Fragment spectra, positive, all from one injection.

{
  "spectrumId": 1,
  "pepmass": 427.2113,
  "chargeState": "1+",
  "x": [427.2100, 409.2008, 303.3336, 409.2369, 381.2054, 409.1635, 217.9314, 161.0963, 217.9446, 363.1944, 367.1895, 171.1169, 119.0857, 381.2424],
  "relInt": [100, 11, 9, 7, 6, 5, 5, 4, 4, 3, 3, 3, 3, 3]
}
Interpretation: Fragments with one fitting formula: 171.1169 C13H15+, 119.0857 C9H11+. RT = 635 s

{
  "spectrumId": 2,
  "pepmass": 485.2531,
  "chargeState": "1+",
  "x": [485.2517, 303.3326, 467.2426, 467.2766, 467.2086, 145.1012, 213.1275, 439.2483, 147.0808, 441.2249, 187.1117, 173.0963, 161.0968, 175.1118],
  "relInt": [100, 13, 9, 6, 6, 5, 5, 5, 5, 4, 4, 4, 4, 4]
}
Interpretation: Mass differences fit CH2O2 to 439.2483. Fragments with one fitting formula: 145.1012 C11H13+. RT = 636 s

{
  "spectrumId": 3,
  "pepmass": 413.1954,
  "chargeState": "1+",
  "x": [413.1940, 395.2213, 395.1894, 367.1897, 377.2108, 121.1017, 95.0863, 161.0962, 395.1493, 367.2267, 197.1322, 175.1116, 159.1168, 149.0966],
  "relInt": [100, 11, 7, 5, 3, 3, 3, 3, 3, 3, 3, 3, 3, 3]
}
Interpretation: Fragments with one fitting formula: 149.0966 C10H13O+, 121.1017 C9H13+, 95.0863 C7H11+. RT = 636 s

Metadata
MS platform: Orbitrap QExactive HF
Preparation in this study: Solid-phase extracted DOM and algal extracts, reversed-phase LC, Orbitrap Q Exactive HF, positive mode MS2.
Run type: standard
Material: Suwannee River NOM reference standard
Title: DOM Interlab-LCMS 2021 - lab15
